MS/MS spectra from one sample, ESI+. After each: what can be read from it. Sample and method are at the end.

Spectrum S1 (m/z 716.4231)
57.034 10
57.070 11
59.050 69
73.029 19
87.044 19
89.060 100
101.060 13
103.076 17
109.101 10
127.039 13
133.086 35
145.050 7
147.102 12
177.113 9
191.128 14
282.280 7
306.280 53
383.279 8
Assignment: Ranked ion formulas (unconfirmed): C36H62NO13+, score 0.78. If right, neutral C36H58O13, [M+NH4]+. Under C36H62NO13+: fragment formulas: 383.279 C22H39O5+, 306.280 C20H36NO+, 282.280 C18H36NO+, 191.128 C9H19O4+, 177.113 C8H17O4+, 147.102 C7H15O3+, 145.050 C6H9O4+, 133.086 C6H13O3+, 127.039 C6H7O3+, 109.101 C8H13+, 103.076 C5H11O2+, 101.060 C5H9O2+, 89.060 C4H9O2+, 87.044 C4H7O2+, 73.029 C3H5O2+, 59.050 C3H7O+, 57.070 C4H9+, 57.034 C3H5O+. Elutes at 6.2 min.

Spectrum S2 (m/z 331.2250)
89.060 3
105.034 6 C7H5O+
149.060 100 C9H9O2+
150.063 6
331.225 56 C19H32NaO3+ (precursor)
Assignment: Ion formula probably C19H32NaO3+. This ion alone may not settle the call. Confidence 0.88. Elutes at 6.2 min.

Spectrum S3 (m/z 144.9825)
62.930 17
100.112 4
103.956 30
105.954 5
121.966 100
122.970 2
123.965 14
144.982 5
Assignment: Likely inorganic or metal-containing ion. Confidence 0.80. Elutes at 6.2 min.

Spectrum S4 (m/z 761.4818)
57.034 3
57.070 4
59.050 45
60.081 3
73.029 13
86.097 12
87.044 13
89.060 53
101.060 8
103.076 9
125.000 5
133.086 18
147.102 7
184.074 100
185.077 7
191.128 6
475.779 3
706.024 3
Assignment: Small ions: 147.102 C7H15O3+, 133.086 C6H13O3+, 103.076 C5H11O2+, 101.060 C5H9O2+, 89.060 C4H9O2+, 87.044 C4H7O2+, 86.097 C5H12N+, 73.029 C3H5O2+, 59.050 C3H7O+. Commonly read as 133.086 (polyethylene glycol unit), 89.060 (polyethylene glycol unit), though other structures fit. Elutes at 6.2 min.

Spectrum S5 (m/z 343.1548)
80.948 3
89.060 3
105.034 69 C7H5O+
106.037 5
163.076 100 C10H11O2+
164.079 12
Assignment: [M+H]+ of C20H22O5; best candidate, uncertain: Di(propylene glycol) dibenzoate, CC(COCC(C)OC(=O)c1ccccc1)OC(=O)c1ccccc1. Class: Benzene and substituted derivatives. Confidence 0.61. Elutes at 6.2 min.
Chance of each structure for C20H22O5 [M+H]+: 0.61 Di(propylene glycol) dibenzoate, CC(COCC(C)OC(=O)c1ccccc1)OC(=O)c1ccccc1; 0.11 2-(2-benzoyloxypropoxy)propyl benzoate, CC(COC(=O)c1ccccc1)OCC(C)OC(=O)c1ccccc1; 0.10 3-(3-benzoyloxypropoxy)propyl benzoate, O=C(OCCCOCCCOC(=O)c1ccccc1)c1ccccc1; 0.09 2-(1-benzoyloxypropan-2-yloxy)propyl benzoate, CC(COC(=O)c1ccccc1)OC(C)COC(=O)c1ccccc1; 0.09 none of these

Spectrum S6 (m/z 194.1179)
58.066 19 C3H8N+
59.050 3 C3H7O+
60.045 6 C2H6NO+
89.060 17
93.070 5 C7H9+
107.086 5 C8H11+
125.964 2
126.972 2
131.951 4
133.086 3
135.044 55 C8H7O2+
135.117 57 C10H15+
136.048 5
136.120 6
149.962 3
152.144 3
172.978 3
194.118 100 C11H16NO2+ (precursor)
Assignment: Ion formula probably C11H16NO2+. Confidence 0.80. Elutes at 6.3 min.
Chance of each structure: 0.30 (3-carboxyphenyl)methyl-trimethylazanium, C[N+](C)(C)Cc1cccc(C(=O)O)c1 as [M]+; 0.17 (4-carboxyphenyl)methyl-trimethylazanium, C[N+](C)(C)Cc1ccc(C(=O)O)cc1 as [M]+; 0.07 1,3-Benzodioxolylbutanamine, CCC(N)Cc1ccc2c(c1)OCO2 as [M+H]+; 0.46 none of these

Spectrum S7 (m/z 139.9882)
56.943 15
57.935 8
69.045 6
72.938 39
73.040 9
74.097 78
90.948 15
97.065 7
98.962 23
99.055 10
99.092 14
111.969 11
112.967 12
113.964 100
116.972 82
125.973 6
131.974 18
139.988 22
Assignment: Likely inorganic or metal-containing ion. Confidence 0.80. Elutes at 6.3 min.

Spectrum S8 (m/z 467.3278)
57.070 3
69.070 3
89.060 23
128.953 3
130.065 5 C9H8N+
133.086 16
146.060 18 C9H8NO+
147.064 3
159.092 40 C10H11N2+
160.095 5
188.071 100 C11H10NO2+
189.074 9
205.097 25 C11H13N2O2+
206.101 4
207.087 3
238.091 3
283.176 8
437.999 2
Assignment: A weak lead: FA 18:2 amide of tryptophan, C29H42N2O3, [M+H]+. Confidence 0.64. Elutes at 6.3 min.

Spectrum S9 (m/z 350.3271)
57.070 13 C4H9+
59.050 12 C3H7O+
69.070 5 C5H9+
71.086 15 C5H11+
81.070 3
85.102 12 C6H13+
89.060 80
90.063 3
90.977 4
117.091 3
133.086 11
151.097 100 C6H15O4+
152.100 6
238.963 2
Assignment: Tentatively 2-[2-(2-tridecoxyethoxy)ethoxy]ethanol, CCCCCCCCCCCCCOCCOCCOCCO or a related isomer (C19H40O4, [M+NH4]+). Class: Organooxygen compounds. Confidence 0.57. Elutes at 6.3 min.
Chance of each structure for C19H40O4 [M+NH4]+: 0.57 2-[2-(2-tridecoxyethoxy)ethoxy]ethanol, CCCCCCCCCCCCCOCCOCCOCCO; 0.07 2-[2-[2-(11-methyldodecoxy)ethoxy]ethoxy]ethanol, CC(C)CCCCCCCCCCOCCOCCOCCO; 0.36 none of these

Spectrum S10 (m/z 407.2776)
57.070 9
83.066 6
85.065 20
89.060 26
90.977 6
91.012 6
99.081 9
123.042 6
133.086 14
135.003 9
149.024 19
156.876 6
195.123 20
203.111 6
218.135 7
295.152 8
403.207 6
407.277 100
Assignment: Ion formula probably C22H40NaO5+. This ion alone may not settle the call. Elutes at 6.3 min.

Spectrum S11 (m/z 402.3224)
57.070 8 C4H9+
71.086 8 C5H11+
83.086 8 C6H11+
107.086 16 C8H11+
109.101 41 C8H13+
111.044 6 C6H7O2+
127.112 100 C8H15O+
129.018 6 C5H5O4+
135.081 16 C9H11O+
137.096 19 C9H13O+
153.091 10 C9H13O2+
163.075 19 C10H11O2+
167.107 6 C10H15O2+
181.087 22 C10H13O3+
209.081 90
210.085 10
241.107 14
269.788 6
Assignment: Ion formula probably C22H44NO5+. A better scan would help confirm this. Confidence 0.72. Elutes at 6.3 min.

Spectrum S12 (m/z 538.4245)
60.081 4 C3H10N+
86.097 11 C5H12N+
89.060 19
104.107 100 C5H14NO+
105.111 6
113.060 2
125.000 6 C2H6O4P+
133.086 16
153.809 2
177.112 2
184.073 12 C5H15NO4P+
327.202 8
327.724 2
348.960 2
494.939 2
505.982 2
527.831 3
Assignment: Likely formula C28H60NO6P ([M+H]+, ion C28H61NO6P+). Class: Glycerophospholipids. Confidence 0.92. Elutes at 6.4 min.
Chance of each structure for C28H60NO6P [M+H]+: 0.06 CC(C)CCCC(C)CCCC(C)CCCC(C)CCC(OP(=O)([O-])OCC[N+](C)(C)C)C(O)CO; 0.05 CCCCCCCCCCCCCCCCCCOCC(COP(=O)([O-])OCC[N+](C)(C)C)OCC; 0.03 CC(C)CCCC(C)CCCC(C)CCCC(C)CCOCC(O)COP(=O)([O-])OCC[N+](C)(C)C (in silico); 0.86 none of these

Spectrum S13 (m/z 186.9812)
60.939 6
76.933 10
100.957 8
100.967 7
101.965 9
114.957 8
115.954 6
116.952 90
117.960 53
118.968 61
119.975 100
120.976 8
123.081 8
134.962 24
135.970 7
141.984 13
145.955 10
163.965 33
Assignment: Likely inorganic or metal-containing ion. Confidence 0.80. Elutes at 6.4 min.

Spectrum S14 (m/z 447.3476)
57.070 8 C4H9+
71.086 3 C5H11+
81.070 3 C6H9+
85.101 4 C6H13+
90.977 4
95.086 5 C7H11+
181.050 8 C9H9O4+
195.065 31 C10H11O4+
209.082 12 C11H13O4+
223.097 20 C12H15O4+
237.112 16 C13H17O4+
251.128 16 C14H19O4+
252.131 4
265.144 8 C15H21O4+
293.176 4 C17H25O4+
299.235 21
321.207 3 C19H29O4+
447.347 100 C28H47O4+ (precursor)
Assignment: Composition C28H47O4+; not identified further. A better scan would help confirm this. Confidence 0.91. Elutes at 6.4 min.

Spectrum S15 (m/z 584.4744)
87.044 4 C4H7O2+
89.060 100 C4H9O2+
93.070 5 C7H9+
105.070 5 C8H9+
107.086 7 C8H11+
119.086 13 C9H11+
121.101 5 C9H13+
131.086 5 C10H11+
132.012 6
133.086 54 C6H13O3+
134.090 4
145.101 9 C11H13+
157.102 4
159.117 5 C12H15+
171.117 4
177.113 12 C8H17O4+
371.229 13 C16H35O9+
372.232 4
Assignment: Tentatively CCCCCCCCCCCCCCOCCOCCOCCOCCOCCOCCOCCOCCO or a related isomer (C30H62O9, [M+NH4]+). Class: Organooxygen compounds. Confidence 0.55. Elutes at 6.4 min.
Chance of each structure for C30H62O9 [M+NH4]+: 0.55 CCCCCCCCCCCCCCOCCOCCOCCOCCOCCOCCOCCOCCO; 0.45 none of these

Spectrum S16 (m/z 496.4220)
71.086 3
85.101 2
86.097 4
89.060 100
90.063 6
104.107 13
133.086 58
134.090 4
134.886 2
155.011 4
177.112 14
184.074 14
239.150 3
283.176 34 C12H27O7+
284.179 4
361.255 2
Assignment: Likely formula C26H54O7 ([M+NH4]+, ion C26H58NO7+). Confidence 0.88. Elutes at 6.4 min.
Chance of each structure for C26H54O7 [M+NH4]+: 0.30 3,6,9,12,15,18-Hexaoxadotriacontan-1-ol, CCCCCCCCCCCCCCOCCOCCOCCOCCOCCOCCO; 0.07 CCCCCCCCCCCCC(C)OCCOCCOCCOCCOCCOCCO (in silico); 0.63 none of these

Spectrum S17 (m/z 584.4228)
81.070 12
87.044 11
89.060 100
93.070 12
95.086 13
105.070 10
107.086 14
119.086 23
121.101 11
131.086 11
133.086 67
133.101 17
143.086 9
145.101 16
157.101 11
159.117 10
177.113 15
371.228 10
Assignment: Small ions: 159.117 C12H15+, 157.101 C12H13+, 145.101 C11H13+, 143.086 C11H11+, 133.101 C10H13+, 133.086 C6H13O3+, 131.086 C10H11+, 121.101 C9H13+, 119.086 C9H11+, 107.086 C8H11+, 105.070 C8H9+, 95.086 C7H11+, 93.070 C7H9+, 89.060 C4H9O2+, 87.044 C4H7O2+, 81.070 C6H9+. Commonly read as 133.086 (polyethylene glycol unit), 89.060 (polyethylene glycol unit), though other structures fit. Elutes at 6.4 min.

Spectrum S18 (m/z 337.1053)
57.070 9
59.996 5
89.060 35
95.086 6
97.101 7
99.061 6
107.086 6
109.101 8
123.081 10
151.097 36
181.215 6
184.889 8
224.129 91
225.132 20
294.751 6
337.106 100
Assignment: Ion formula probably C18H18NaO5+. A better scan would help confirm this. Elutes at 6.4 min.

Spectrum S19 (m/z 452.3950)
57.070 3
87.044 2
89.060 100
90.063 4
90.977 2
133.086 59
134.089 4
151.097 6 C6H15O4+
177.112 8
195.123 3
239.149 52 C10H23O6+
240.153 5
Assignment: Likely CCCCCCCCCCCCCCOCCOCCOCCOCCOCCO or a close isomer (C24H50O6, [M+NH4]+). Class: Organooxygen compounds. Confidence 0.75. Elutes at 6.4 min.
Chance of each structure for C24H50O6 [M+NH4]+: 0.75 CCCCCCCCCCCCCCOCCOCCOCCOCCOCCO; 0.25 none of these

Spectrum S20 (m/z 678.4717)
59.050 12 C3H7O+
60.081 3
73.029 3
86.097 12 C5H12N+
87.044 3
89.060 14
101.060 2
125.000 5 C2H6O4P+
133.086 6
147.102 2
177.113 2
184.074 100 C5H15NO4P+
185.077 4
Assignment: A weak lead: PC 27:1;O, C35H69NO9P, [M]+. Confidence 0.52. Elutes at 6.5 min.

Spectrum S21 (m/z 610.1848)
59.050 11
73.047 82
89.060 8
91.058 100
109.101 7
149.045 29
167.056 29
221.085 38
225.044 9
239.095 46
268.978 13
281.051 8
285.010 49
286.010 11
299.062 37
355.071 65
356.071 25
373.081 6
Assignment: Likely siloxane background ion. Confidence 0.95. Elutes at 6.5 min.

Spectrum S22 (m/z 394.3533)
57.070 5 C4H9+
67.055 3
69.070 6 C5H9+
71.086 5 C5H11+
81.070 6 C6H9+
86.097 100
87.100 8
89.060 48
95.086 6 C7H11+
109.101 3
132.102 64
133.086 26
133.106 4
149.024 3
151.097 5 C6H15O4+
177.112 4
195.123 52 C8H19O5+
196.126 6
Assignment: Ion formula probably C21H48NO5+. Confidence 0.60. Elutes at 6.5 min.

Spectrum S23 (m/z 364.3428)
57.070 2
73.029 3
89.060 90
90.063 5
107.071 5 C4H11O3+
133.086 13
151.097 100 C6H15O4+
152.100 7
Assignment: Tentatively 2-[2-(2-tetradecoxyethoxy)ethoxy]ethanol, CCCCCCCCCCCCCCOCCOCCOCCO or a related isomer (C20H42O4, [M+NH4]+). Class: Organooxygen compounds. Confidence 0.59. Elutes at 6.5 min.
Chance of each structure for C20H42O4 [M+NH4]+: 0.59 2-[2-(2-tetradecoxyethoxy)ethoxy]ethanol, CCCCCCCCCCCCCCOCCOCCOCCO; 0.41 none of these

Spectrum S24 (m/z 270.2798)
57.070 26 C4H9+
60.045 24 C2H6NO+
71.086 32 C5H11+
85.101 3 C6H13+
92.123 3
97.065 5 C6H9O+
99.117 3 C7H15+
116.925 3
119.005 3
133.065 3
135.003 7
151.112 5
158.154 38 C9H20NO+
176.785 3
184.889 9
251.240 4
258.735 4
270.279 100 C17H36NO+ (precursor)
Assignment: Likely formula C17H35NO ([M+H]+, ion C17H36NO+). Confidence 0.89. Elutes at 6.5 min.
Chance of each structure for C17H35NO [M+H]+: 0.27 N,N-bis(2-ethylhexyl)formamide, CCCCC(CC)CN(C=O)CC(CC)CCCC; 0.06 N,N-dioctylformamide, CCCCCCCCN(C=O)CCCCCCCC; 0.04 N-octylnonanamide, CCCCCCCCNC(=O)CCCCCCCC; 0.63 none of these

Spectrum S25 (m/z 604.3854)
83.086 3
86.097 18
87.044 42 C4H7O2+
89.060 3
104.107 4
107.086 3
116.071 6
121.065 21 C8H9O+
163.076 15 C10H11O2+
177.128 100 C12H17O+ (piece *Cc1cc(C)c(O)c(C(C)(C)C)c1)
178.131 9
207.102 54 C12H15O3+
208.106 4
219.138 8 C14H19O2+ (piece *C(=O)CCc1cc(C)c(O)c(C(C)(C)C)c1)
229.154 5
263.165 56 C16H23O3+ (piece *CCOC(=O)CCc1cc(C)c(O)c(C(C)(C)C)c1)
264.168 8
504.445 3
Assignment: [M+NH4]+ of C34H50O8, probably Cc1cc(CCC(=O)OCCOCCOCCOC(=O)CCc2cc(C)c(O)c(C(C)(C)C)c2)cc(C(C)(C)C)c1O. Class: Benzene and substituted derivatives. Confidence 0.84. Elutes at 6.5 min.
Chance of each structure for C34H50O8 [M+NH4]+: 0.84 Cc1cc(CCC(=O)OCCOCCOCCOC(=O)CCc2cc(C)c(O)c(C(C)(C)C)c2)cc(C(C)(C)C)c1O; 0.16 none of these

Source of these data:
Sample origin: Mus musculus
Instrument: Q Exactive
Method: C18 positive mode DDA Q Exactive
Material: feces
Project: Maternal Infant Mouse Antibiotics
